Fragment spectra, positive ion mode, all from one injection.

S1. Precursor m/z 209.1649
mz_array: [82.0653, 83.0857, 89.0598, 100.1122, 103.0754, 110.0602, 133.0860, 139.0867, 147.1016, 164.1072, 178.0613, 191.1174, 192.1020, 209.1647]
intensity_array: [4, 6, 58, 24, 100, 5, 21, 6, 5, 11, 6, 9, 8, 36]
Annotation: Composition C12H21N2O+; not identified further. A better scan would help confirm this. Much of the strong signal is not assigned to this ion. It comes off at 2.7 min.

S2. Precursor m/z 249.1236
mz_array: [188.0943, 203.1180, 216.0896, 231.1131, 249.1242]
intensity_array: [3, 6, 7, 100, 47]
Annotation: C13H17N2O3+; most likely C13H16N2O3 as [M+H]+. No structure assigned. Estimated probability 0.74. It comes off at 2.7 min.
Ranked candidates for C13H16N2O3 [M+H]+: CC1=C(N2CC2)C(=O)C(CCO)=C(N2CC2)C1=O, p=0.07 | Cc1c(CO)c2c(n1C)C(=O)C=C(N(C)C)C2=O, p=0.07 | other, p=0.86
Peak formulas, by exact mass: 203.1180 C12H15N2O+ loss of CH2O2 | 231.1131 C13H15N2O2+ loss of H2O | 249.1242 C13H17N2O3+ precursor

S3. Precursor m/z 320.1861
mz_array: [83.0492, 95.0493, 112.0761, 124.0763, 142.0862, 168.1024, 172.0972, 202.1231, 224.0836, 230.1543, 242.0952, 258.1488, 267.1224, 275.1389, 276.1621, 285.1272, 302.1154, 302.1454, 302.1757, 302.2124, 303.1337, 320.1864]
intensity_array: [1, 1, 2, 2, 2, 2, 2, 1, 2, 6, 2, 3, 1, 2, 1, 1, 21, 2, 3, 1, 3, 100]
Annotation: Composition C18H26NO4+; not identified further. A better scan would help confirm this. It comes off at 2.7 min.

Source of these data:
Source given for the study: Ocean Environmental Samples
MS platform: Q Exactive
Study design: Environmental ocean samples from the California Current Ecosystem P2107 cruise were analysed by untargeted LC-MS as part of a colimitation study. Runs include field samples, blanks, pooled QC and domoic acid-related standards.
Method: Q Exactive
Project: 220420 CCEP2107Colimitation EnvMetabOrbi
Tags: Ocean
